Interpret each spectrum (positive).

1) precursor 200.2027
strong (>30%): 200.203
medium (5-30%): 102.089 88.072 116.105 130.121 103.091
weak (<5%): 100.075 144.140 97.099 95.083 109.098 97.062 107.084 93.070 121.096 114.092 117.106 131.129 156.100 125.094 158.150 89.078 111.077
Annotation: Mass differences fit C4H8 to 144.140. Formula: undetermined. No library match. Retention 241 s.

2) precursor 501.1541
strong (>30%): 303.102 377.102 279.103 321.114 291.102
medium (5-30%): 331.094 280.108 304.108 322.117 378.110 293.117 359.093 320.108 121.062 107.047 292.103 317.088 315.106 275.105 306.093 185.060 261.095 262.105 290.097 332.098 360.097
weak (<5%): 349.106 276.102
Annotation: Ranked ion formulas (unconfirmed): C24H25N2O10+ (100% of fragment height). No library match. Retention 242 s.

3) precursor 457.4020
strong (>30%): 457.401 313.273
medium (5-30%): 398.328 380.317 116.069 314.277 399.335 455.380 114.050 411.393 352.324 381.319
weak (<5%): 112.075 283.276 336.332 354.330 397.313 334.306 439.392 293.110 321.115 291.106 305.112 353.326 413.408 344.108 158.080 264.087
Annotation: Mass differences fit CH2O2 to 411.393, C3H9N to 398.328. Ranked ion formulas (unconfirmed): C26H53N2O4+ (65% of fragment height). The first would be C26H52N2O4 as [M+H]+. Assuming C26H53N2O4+: fragment formulas: 439.392 C26H51N2O3+, 413.408 C25H53N2O2+, 411.393 C25H51N2O2+, 398.328 C23H44NO4+, 380.317 C23H42NO3+, 352.324 C22H42NO2+, 313.273 C19H37O3+, 283.276 C17H35N2O+, 158.080 C7H12NO3+, 116.069 C5H10NO2+, 112.075 C6H10NO+. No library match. Retention 248 s.

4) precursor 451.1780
strong (>30%): 279.104 [C18H15O3+] 303.104 [C20H15O3+] 321.114 [C20H17O4+] 291.103 [C19H15O3+]
medium (5-30%): 293.120 [C19H17O3+] 280.108 320.107 121.063 [C8H9O+] 304.107 317.085 322.116 275.107 [C19H15O2+] 292.107 185.059 [C12H9O2+] 331.098 [C21H15O4+] 265.120 [C18H17O2+]
weak (<5%): 261.092 [C18H13O2+] 306.091 262.100 389.176 [C25H25O4+ (CH2O3 lost)]
Annotation: Ion C26H27O7+, likely [M+H]+ of C26H26O7; structure open. (p = 0.78). Retention 262 s.

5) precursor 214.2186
strong (>30%): 214.218 [C13H28NO+ (precursor)]
medium (5-30%): 102.090 [C5H12NO+] 88.074 [C4H10NO+] 116.104
weak (<5%): 95.083 130.118 97.098 109.100 [C8H13+] 145.101 144.150 170.200 179.030 153.053
Annotation: Ion C13H28NO+, likely [M+H]+ of C13H27NO; structure open. Likely class: Fatty Acyls. A better scan would help confirm this. (p = 0.87). Retention 262 s.
Possible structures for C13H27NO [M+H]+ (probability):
- N-methyldodecanamide, CCCCCCCCCCCC(=O)NC, p=0.10
- Tridecanamide, CCCCCCCCCCCCC(N)=O, p=0.05
- not listed, p=0.85

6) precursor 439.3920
strong (>30%): 380.316 [C23H42NO3+ (C3H9N lost)] 439.391 [C26H51N2O3+ (precursor)]
medium (5-30%): 381.321 265.255 [C18H33O+] 336.321 382.327
weak (<5%): 334.310 [C22H40NO+]
Annotation: Tentative composition C26H51N2O3+. A better scan would help confirm this. (p = 0.74). Retention 265 s.

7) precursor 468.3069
strong (>30%): 327.287 [C20H39O3+]
medium (5-30%): 328.299 335.131 303.101 296.297 [C19H38NO+] 466.345 291.109 287.097 289.079 301.096 465.324 304.106 297.300 317.073 232.078 138.060 340.306
weak (<5%): 98.982 [H4O4P+] 315.094 245.109 321.113 320.107 409.140 345.139 392.270
Annotation: Tentative composition C22H47NO7P+. (p = 0.58). Retention 269 s.

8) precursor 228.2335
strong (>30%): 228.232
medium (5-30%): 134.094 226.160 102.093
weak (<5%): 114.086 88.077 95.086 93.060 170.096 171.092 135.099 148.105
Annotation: Ion formula C14H30NO+; adduct and structure open. A better scan would help confirm this. Retention 283 s.

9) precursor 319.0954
strong (>30%): 291.104 [C19H15O3+ (CO lost)]
medium (5-30%): 276.079 292.106 248.085 319.097 [C20H15O4+ (precursor)] 259.073 [C18H11O2+ (C2H4O2 lost)] 303.097 247.081 260.090 273.092 [C19H13O2+ (CH2O2 lost)] 249.087 255.126 289.098 261.094 [C18H13O2+ (C2H2O2 lost)] 220.091 242.250 241.124 275.098 274.104 277.086 279.105 301.076
weak (<5%): 202.067 304.090 232.086
Annotation: Tentative composition C20H15O4+. A better scan would help confirm this. (p = 0.79). Retention 291 s.

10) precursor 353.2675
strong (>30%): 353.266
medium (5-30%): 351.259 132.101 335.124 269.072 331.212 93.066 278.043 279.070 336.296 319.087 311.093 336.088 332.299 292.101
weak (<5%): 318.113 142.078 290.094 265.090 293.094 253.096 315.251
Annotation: Tentative composition C19H38NaO4+. Another ion of the same compound would help confirm this. Retention 316 s.

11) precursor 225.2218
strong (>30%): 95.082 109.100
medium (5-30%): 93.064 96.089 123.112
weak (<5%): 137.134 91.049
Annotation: Tentative composition C15H29O+. The call may need more than this one scan. Much of the strong signal is not assigned to this ion. Retention 317 s.

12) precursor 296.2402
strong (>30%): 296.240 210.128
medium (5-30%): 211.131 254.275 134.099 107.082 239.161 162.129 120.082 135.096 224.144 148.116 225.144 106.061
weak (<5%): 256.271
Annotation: Ranked ion formulas (unconfirmed): C21H30N+ (35% of fragment height). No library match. Retention 344 s.

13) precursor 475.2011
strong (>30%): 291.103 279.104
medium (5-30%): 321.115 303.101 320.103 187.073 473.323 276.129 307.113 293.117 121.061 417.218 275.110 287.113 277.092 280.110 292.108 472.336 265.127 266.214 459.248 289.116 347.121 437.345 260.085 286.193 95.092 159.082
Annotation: Tentative composition C27H33NaO4P+. Another ion of the same compound would help confirm this. Retention 345 s.

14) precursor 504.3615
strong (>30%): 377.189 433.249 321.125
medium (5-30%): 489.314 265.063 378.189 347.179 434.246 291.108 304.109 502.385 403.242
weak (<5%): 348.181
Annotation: Tentative composition C30H51NO3P+. Much of the strong signal is not assigned to this ion. Retention 368 s.

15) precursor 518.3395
strong (>30%): 347.179 [C20H28O3P+] 291.111 [C16H20O3P+] 403.240 [C24H36O3P+]
medium (5-30%): 235.055 348.185 292.114 279.104 404.249 481.280 515.360 516.366 303.105 321.113 187.079 320.109 501.301 328.231
weak (<5%): 349.185 317.123 460.312 121.062 287.106
Annotation: Ion C30H49NO4P+, likely [M+NH4]+ of C30H45O4P; structure open. (p = 0.77). Retention 369 s.
Possible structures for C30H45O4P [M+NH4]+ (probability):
- CC(=O)OP(Oc1ccc(C(C)(C)C)cc1C(C)(C)C)Oc1ccc(C(C)(C)C)cc1C(C)(C)C (in silico), p=0.20
- not listed, p=0.80

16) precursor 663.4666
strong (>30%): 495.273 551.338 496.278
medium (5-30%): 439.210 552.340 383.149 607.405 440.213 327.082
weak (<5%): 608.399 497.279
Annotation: Mass differences fit C4H8 to 607.405. Ranked ion formulas (unconfirmed): C35H68O9P+ (88% of fragment height). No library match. Retention 428 s.

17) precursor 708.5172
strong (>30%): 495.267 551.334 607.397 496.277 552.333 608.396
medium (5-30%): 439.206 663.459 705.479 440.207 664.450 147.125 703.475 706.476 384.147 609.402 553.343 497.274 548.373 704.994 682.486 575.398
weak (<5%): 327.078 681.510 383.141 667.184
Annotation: Mass differences fit C2H7N to 663.459. Low-mass fragments fit 147.125 C5H15N4O+. Ranked ion formulas (unconfirmed): C37H75NO9P+ (87% of fragment height). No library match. Retention 432 s.

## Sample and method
Sample origin: Streptomyces sp. QL37
Acquired on: microTOF LC
Preparation in this study: Culture extracts diluted 1:10 and analysed by microTOF LC-MS; media controls diluted 1:10 or 1:100.
Treatment: rhamnose
Genotype: wild type
Medium: minimal medium (MM)
Title: Streptomyces species QL37 standards
Repository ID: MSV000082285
